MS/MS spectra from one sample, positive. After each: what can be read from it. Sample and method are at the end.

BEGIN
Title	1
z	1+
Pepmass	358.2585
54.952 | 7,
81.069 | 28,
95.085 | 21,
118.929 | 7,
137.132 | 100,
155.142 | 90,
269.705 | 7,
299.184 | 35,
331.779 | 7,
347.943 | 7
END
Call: Ranked ion formulas (unconfirmed): C19H36NO5+ (score 0.77, explains 66%). The first would be C19H35NO5 as [M+H]+. If C19H36NO5+: main product ions: 299.184 C16H27O5+, 155.142 C10H19O+, 137.132 C10H17+, 95.085 C7H11+, 81.069 C6H9+. Losses from the precursor: C3H9N to 299.184. It comes off at 472 s.

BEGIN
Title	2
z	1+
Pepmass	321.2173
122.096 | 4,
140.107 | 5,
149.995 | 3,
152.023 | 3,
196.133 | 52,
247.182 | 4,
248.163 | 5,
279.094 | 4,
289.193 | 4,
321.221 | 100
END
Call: Ranked ion formulas (unconfirmed): C18H29N2O3+ (score 0.38, explains 33%). Small ions: 140.107 C8H14NO+, 122.096 C8H12N+. It comes off at 448 s.

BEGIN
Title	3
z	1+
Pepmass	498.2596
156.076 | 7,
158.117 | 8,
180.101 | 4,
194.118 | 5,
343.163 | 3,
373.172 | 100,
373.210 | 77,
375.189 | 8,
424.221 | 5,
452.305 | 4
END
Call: Ion formula probably C27H36N3O6+. It comes off at 456 s.

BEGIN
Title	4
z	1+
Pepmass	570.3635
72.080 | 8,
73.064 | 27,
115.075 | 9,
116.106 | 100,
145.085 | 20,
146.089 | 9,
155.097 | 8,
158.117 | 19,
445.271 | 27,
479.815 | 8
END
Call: Ion formula probably C30H52NO9+. Confidence 0.70. It comes off at 493 s.
Candidates for C30H51NO9 [M+H]+, with the chance of each: CCC1OC(=O)C(C)C(=O)C(C)C(OC2OC(C)CC(N(C)C)C2O)C(C)(OC)CC(C)C(=O)C(C)=CC1(C)O 0.16; something else 0.84
Assigned peaks: 72.080 = C4H10N+; 73.064 = C4H9O+; 115.075 = C6H11O2+; 116.106 = C6H14NO+; 145.085 = C7H13O3+; 158.117 = C8H16NO2+

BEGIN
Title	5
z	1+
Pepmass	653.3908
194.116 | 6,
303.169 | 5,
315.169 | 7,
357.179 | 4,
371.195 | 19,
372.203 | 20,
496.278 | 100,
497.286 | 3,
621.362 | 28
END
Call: C36H53N4O7+; most likely C36H52N4O7 as [M+H]+. No structure assigned. Confidence 0.72. It comes off at 477 s.
Assigned peaks: 194.116 = C11H16NO2+; 303.169 = C17H23N2O3+; 315.169 = C18H23N2O3+; 371.195 = C21H27N2O4+; 372.203 = C21H28N2O4+•; 496.278 = C28H38N3O5+; 621.362 = C35H49N4O6+ (CH4O lost)

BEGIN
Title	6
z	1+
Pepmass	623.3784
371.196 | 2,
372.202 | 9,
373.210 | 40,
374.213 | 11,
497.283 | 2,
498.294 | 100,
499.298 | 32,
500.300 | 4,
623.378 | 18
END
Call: Ion formula probably C35H51N4O6+. Confidence 0.57. It comes off at 479 s.
Assigned peaks: 373.210 = C21H29N2O4+; 498.294 = C28H40N3O5+; 623.378 = C35H51N4O6+ precursor

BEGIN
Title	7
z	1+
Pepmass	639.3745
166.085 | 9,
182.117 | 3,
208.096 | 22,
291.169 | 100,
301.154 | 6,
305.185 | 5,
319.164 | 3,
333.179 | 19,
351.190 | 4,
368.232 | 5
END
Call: Ion formula probably C35H51N4O7+. This ion alone may not settle the call. Confidence 0.68. It comes off at 498 s.
Assigned peaks: 166.085 = C9H12NO2+; 208.096 = C11H14NO3+; 291.169 = C16H23N2O3+; 301.154 = C17H21N2O3+; 305.185 = C17H25N2O3+; 333.179 = C18H25N2O4+; 368.232 = C22H30N3O2+

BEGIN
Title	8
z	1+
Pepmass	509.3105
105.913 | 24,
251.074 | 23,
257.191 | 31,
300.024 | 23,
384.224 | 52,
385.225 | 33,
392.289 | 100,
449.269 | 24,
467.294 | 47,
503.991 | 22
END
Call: Ion formula probably C28H45O8+. This scan alone may not settle the call. It comes off at 491 s.

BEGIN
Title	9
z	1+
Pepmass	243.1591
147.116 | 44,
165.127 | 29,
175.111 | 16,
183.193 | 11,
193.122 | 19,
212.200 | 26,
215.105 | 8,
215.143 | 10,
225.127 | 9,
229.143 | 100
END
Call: Ion formula probably C13H23O4+. Confidence 0.63. It comes off at 467 s.
Assigned peaks: 147.116 = C11H15+ (C2H8O4 lost); 165.127 = C11H17O+ (C2H6O3 lost); 175.111 = C12H15O+ (CH8O3 lost); 193.122 = C12H17O2+ (CH6O2 lost); 229.143 = C12H21O4+ (CH2 lost)

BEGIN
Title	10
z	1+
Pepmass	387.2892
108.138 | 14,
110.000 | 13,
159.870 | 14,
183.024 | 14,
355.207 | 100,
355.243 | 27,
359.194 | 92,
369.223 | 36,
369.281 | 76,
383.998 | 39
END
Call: Ion formula C25H39O3+; adduct and structure open. This scan alone may not settle the call. It comes off at 474 s.

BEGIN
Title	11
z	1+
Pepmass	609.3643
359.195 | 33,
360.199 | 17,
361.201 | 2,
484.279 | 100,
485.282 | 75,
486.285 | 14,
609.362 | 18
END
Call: Ion formula probably C34H49N4O6+. Confidence 0.66. It comes off at 447 s.
Assigned peaks: 359.195 = C20H27N2O4+; 360.199 = C15H28N4O6+•; 484.279 = C27H38N3O5+; 609.362 = C34H49N4O6+ precursor

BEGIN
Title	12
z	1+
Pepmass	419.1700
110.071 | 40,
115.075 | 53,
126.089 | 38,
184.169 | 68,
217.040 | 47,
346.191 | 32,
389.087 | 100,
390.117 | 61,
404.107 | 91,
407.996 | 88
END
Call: Ion formula C22H27O8+; adduct and structure open. This scan alone may not settle the call. It comes off at 459 s.

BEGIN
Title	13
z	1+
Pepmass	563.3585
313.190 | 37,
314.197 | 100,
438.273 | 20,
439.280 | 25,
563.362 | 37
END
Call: Ranked ion formulas (unconfirmed): C33H47N4O4+ (score 0.12, explains 95%). It comes off at 490 s.

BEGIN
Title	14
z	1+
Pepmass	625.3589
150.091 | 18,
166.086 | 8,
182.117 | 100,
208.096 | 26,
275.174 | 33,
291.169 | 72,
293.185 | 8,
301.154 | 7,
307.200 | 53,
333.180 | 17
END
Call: Ion formula probably C34H49N4O7+. Confidence 0.69. It comes off at 454 s.
Assigned peaks: 150.091 = C9H12NO+; 166.086 = C9H12NO2+; 182.117 = C10H16NO2+; 208.096 = C11H14NO3+; 275.174 = C16H23N2O2+; 291.169 = C16H23N2O3+; 293.185 = C16H25N2O3+; 301.154 = C17H21N2O3+; 307.200 = C17H27N2O3+; 333.180 = C18H25N2O4+

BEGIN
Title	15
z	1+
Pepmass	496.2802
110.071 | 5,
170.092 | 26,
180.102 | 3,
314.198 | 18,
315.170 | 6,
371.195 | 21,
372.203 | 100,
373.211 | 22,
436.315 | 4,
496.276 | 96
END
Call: Small ions: 170.092 C7H12N3O2+, 110.071 C5H8N3+. It comes off at 472 s.

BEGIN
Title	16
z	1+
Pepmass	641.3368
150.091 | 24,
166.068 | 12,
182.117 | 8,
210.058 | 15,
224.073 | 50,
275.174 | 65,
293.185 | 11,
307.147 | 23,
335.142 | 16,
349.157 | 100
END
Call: Ion formula probably C34H49N4O6S+. Confidence 0.66. It comes off at 467 s.
Assigned peaks: 150.091 = C9H12NO+; 166.068 = C9H12NS+; 182.117 = C10H16NO2+; 210.058 = C10H12NO2S+; 224.073 = C11H14NO2S+; 275.174 = C16H23N2O2+; 293.185 = C16H25N2O3+

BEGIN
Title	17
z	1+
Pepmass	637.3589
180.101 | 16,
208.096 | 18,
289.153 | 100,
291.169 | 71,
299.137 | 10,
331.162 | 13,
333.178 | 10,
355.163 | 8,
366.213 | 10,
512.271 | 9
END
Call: C35H49N4O7+; most likely C35H48N4O7 as [M+H]+. No structure assigned. Class: Tetrapyrroles and derivatives. Confidence 0.90. It comes off at 494 s.
Assigned peaks: 180.101 = C10H14NO2+; 208.096 = C11H14NO3+; 289.153 = C16H21N2O3+; 291.169 = C16H23N2O3+; 331.162 = C15H25NO7+•; 355.163 = C20H23N2O4+; 366.213 = C19H30N2O5+•

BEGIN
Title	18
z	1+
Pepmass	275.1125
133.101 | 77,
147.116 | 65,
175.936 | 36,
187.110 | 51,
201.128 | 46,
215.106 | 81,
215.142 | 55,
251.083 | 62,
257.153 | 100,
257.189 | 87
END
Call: Not annotated. It comes off at 445 s.

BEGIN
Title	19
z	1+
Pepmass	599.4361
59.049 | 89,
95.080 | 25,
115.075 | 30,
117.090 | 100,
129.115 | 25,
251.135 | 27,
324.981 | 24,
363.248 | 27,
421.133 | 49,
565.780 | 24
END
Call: [M+H]+ of C30H62O11, probably PPG (10), CC(O)COC(C)COC(C)COC(C)COC(C)COC(C)COC(C)COC(C)COC(C)COC(C)CO. It comes off at 494 s.

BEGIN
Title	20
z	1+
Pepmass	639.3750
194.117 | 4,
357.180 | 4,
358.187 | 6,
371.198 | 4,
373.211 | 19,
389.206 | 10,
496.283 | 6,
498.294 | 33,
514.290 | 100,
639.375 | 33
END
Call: C35H51N4O7+; most likely C35H50N4O7 as [M+H]+. No structure assigned. Class: Tetrapyrroles and derivatives. This scan alone may not settle the call. Confidence 0.78. It comes off at 457 s.
Assigned peaks: 194.117 = C11H16NO2+; 357.180 = C20H25N2O4+; 373.211 = C21H29N2O4+; 389.206 = C21H29N2O5+; 496.283 = C33H38NO3+; 498.294 = C28H40N3O5+; 514.290 = C28H40N3O6+; 639.375 = C35H51N4O7+ precursor

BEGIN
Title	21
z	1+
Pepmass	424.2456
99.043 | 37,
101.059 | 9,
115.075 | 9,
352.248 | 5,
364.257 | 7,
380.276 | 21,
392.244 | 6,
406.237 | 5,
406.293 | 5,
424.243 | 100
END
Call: C19H39NO7P+; most likely C19H38NO7P as [M+H]+. No structure assigned. Class: Glycerophospholipids. This scan alone may not settle the call. Confidence 0.92. It comes off at 487 s.
Assigned peaks: 99.043 = C5H7O2+; 101.059 = C5H9O2+; 115.075 = C6H11O2+; 424.243 = C19H39NO7P+ precursor

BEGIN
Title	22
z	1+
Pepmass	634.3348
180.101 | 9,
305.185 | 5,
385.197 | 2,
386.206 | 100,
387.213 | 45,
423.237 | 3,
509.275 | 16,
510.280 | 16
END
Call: Ranked ion formulas (unconfirmed): C35H49NNaO8+ (score 0.30, explains 96%). It comes off at 470 s.

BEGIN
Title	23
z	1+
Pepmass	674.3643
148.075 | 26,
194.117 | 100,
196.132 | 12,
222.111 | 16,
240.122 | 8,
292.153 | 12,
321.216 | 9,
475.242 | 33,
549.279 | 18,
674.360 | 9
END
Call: Ranked ion formulas (unconfirmed): C35H52N3O10+ (score 0.25, explains 100%). It comes off at 477 s.

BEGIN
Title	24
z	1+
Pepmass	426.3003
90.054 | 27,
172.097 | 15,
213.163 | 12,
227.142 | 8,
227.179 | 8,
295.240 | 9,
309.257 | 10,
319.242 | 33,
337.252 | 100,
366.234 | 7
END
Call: Ranked ion formulas (unconfirmed): C27H40NO3+ (score 0.82, explains 75%). The first would be C27H39NO3 as [M+H]+. If C27H40NO3+: fragments: 337.252 C24H33O+, 319.242 C24H31+, 309.257 C23H33+, 295.240 C22H31+, 227.179 C17H23+, 227.142 C16H19O+, 213.163 C16H21+, 172.097 C8H14NO3+, 90.054 C3H8NO2+. It comes off at 447 s.

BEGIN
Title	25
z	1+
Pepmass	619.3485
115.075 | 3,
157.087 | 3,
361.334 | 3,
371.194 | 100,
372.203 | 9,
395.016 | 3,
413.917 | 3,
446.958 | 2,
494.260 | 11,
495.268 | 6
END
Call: Ion formula probably C35H47N4O6+. This ion alone may not settle the call. Confidence 0.58. It comes off at 474 s.
Assigned peaks: 371.194 = C21H27N2O4+

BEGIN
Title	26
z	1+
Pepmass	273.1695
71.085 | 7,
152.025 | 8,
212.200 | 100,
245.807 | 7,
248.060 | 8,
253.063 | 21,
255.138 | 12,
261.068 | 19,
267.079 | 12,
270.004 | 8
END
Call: Ion formula C14H25O5+; adduct and structure open. This ion alone may not settle the call. It comes off at 470 s.

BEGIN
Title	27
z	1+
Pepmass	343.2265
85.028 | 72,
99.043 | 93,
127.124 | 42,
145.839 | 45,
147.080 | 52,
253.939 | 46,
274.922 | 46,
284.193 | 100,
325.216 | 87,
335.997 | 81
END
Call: Ion formula C22H31O3+; adduct and structure open. It comes off at 502 s.

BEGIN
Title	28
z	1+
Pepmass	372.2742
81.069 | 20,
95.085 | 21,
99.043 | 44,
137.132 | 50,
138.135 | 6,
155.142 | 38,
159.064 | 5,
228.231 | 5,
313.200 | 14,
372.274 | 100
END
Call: Ion formula probably C20H38NO5+. Confidence 0.88. It comes off at 501 s.
Assigned peaks: 81.069 = C6H9+; 95.085 = C7H11+; 99.043 = C5H7O2+; 137.132 = C10H17+; 155.142 = C10H19O+; 159.064 = C7H11O4+; 228.231 = C14H30NO+; 313.200 = C17H29O5+ (C3H9N lost); 372.274 = C20H38NO5+ precursor

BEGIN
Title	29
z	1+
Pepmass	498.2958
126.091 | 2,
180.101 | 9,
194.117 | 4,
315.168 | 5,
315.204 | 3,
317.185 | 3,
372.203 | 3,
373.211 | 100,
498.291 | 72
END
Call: Ion formula probably C28H40N3O5+. Confidence 0.57. It comes off at 475 s.
Assigned peaks: 180.101 = C10H14NO2+; 194.117 = C11H16NO2+; 315.168 = C18H23N2O3+; 373.211 = C21H29N2O4+; 498.291 = C28H40N3O5+ precursor

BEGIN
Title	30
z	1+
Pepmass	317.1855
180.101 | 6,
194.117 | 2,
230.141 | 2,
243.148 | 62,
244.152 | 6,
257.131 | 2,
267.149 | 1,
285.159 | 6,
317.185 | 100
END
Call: Tentatively CCC1=C(C)C(=O)NC1=Cc1[nH]c(C)c(CCC(=O)OC)c1C or a related isomer (C18H24N2O3, [M+H]+). Confidence 0.51. It comes off at 499 s.
Candidates for C18H24N2O3 [M+H]+, with the chance of each: CCC1=C(C)C(=O)NC1=Cc1[nH]c(C)c(CCC(=O)OC)c1C 0.14; CCC1=C(C)C(=O)NC1=Cc1[nH]c(C)c(C)c1CCC(=O)OC 0.04; something else 0.82
Assigned peaks: 180.101 = C10H14NO2+; 243.148 = C15H19N2O+ (C3H6O2 lost); 285.159 = C17H21N2O2+ (CH4O lost); 317.185 = C18H25N2O3+ precursor

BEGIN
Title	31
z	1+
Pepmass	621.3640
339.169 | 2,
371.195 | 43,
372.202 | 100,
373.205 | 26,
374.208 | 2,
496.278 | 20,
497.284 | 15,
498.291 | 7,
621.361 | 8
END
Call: C35H49N4O6+; most likely C35H48N4O6 as [M+H]+. No structure assigned. Class: Tetrapyrroles and derivatives. Confidence 0.83. It comes off at 476 s.
Candidates for C35H48N4O6 [M+H]+, with the chance of each: CCC1=C(C)C(Cc2[nH]c(C=C3N=C(CC4NC(=O)C(C)C4CC)C(C)=C3CCC(=O)OC)c(CCC(=O)OC)c2C)NC1=O (in silico) 0.18; something else 0.82
Assigned peaks: 371.195 = C21H27N2O4+; 372.202 = C21H28N2O4+•; 496.278 = C28H38N3O5+; 621.361 = C35H49N4O6+ precursor

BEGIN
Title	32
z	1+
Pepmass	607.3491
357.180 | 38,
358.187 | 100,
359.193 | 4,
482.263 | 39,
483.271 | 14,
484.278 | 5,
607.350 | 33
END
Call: Ion formula probably C34H47N4O6+. Confidence 0.69. It comes off at 444 s.
Candidates for C34H46N4O6 [M+H]+, with the chance of each: CCC1=C(C)C(Cc2[nH]c(C=C3N=C(CC4NC(=O)C(C)C4CC)C(C)=C3CCC(=O)O)c(CCC(=O)OC)c2C)NC1=O (in silico) 0.14; CCC1=C(C)C(Cc2[nH]c(C=C3N=C(CC4NC(=O)C(C)C4CC)C(C)=C3CCC(=O)OC)c(CCC(=O)O)c2C)NC1=O (in silico) 0.03; something else 0.83
Assigned peaks: 357.180 = C20H25N2O4+; 358.187 = C20H26N2O4+•; 482.263 = C27H36N3O5+; 484.278 = C27H38N3O5+; 607.350 = C34H47N4O6+ precursor

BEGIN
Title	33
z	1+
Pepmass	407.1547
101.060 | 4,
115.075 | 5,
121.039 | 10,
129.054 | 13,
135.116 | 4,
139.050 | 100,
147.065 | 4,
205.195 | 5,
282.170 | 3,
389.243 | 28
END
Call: Ion formula probably C17H27O11+. This ion alone may not settle the call. It comes off at 478 s.

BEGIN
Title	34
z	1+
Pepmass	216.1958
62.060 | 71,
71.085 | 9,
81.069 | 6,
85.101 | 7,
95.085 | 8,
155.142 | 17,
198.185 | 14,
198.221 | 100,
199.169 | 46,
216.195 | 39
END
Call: C12H26NO2+; most likely C12H25NO2 as [M+H]+. No structure assigned. Confidence 0.95. It comes off at 449 s.
Candidates for C12H25NO2 [M+H]+, with the chance of each: NAE 10:0, CCCCCCCCCC(=O)NCCO 0.44; 2-aminoethyl decanoate, CCCCCCCCCC(=O)OCCN 0.08; something else 0.48
Assigned peaks: 62.060 = C2H8NO+; 71.085 = C5H11+; 81.069 = C6H9+; 85.101 = C6H13+; 95.085 = C7H11+; 155.142 = C10H19O+ (C2H7NO lost); 199.169 = C12H23O2+ (NH3 lost); 216.195 = C12H26NO2+ precursor

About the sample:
Source given for the study: environmental samples
MS platform: LTQ Orbitrap Elite
Material: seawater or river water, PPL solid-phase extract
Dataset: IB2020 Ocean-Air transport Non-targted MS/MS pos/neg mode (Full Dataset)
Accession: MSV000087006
